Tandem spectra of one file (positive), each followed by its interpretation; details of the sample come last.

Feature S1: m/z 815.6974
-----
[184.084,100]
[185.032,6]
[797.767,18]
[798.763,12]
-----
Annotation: Probably SM 42:1;O2, C47H95N2O6P, as [M+H]+. (p = 0.76). RT 24.0 min.
Annotated peaks: 185.032 C3H10N2O5P+ | 184.084 C8H12N2O3+•

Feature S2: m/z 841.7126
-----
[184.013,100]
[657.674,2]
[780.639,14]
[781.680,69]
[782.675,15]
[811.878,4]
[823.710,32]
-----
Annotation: Probably SM 44:2;O2, C49H97N2O6P, as [M+H]+. This scan alone may not settle the call. (p = 0.82). RT 24.0 min.
Annotated peaks: 782.675 C47H93NO5P+ loss of C2H5NO | 781.680 C48H94O5P+ loss of CH4N2O | 780.639 C47H89O6P+•

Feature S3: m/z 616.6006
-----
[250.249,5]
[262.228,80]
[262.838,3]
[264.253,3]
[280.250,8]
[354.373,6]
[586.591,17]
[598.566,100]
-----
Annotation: Tentatively the lipid Cer 41:2;O2 (C41H79NO3, [M+H-H2O]+). This scan alone may not settle the call. (p = 0.53). RT 24.0 min.
Annotated peaks: 598.566 C41H74O2+• | 586.591 C40H76NO+ loss of CH2O | 354.373 C23H48NO+

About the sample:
Species: Homo sapiens
Preparation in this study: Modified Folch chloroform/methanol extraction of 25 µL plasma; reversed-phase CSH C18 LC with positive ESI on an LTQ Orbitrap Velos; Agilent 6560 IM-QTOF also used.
Material: plasma
Extract: modified Folch chloroform/methanol
Method: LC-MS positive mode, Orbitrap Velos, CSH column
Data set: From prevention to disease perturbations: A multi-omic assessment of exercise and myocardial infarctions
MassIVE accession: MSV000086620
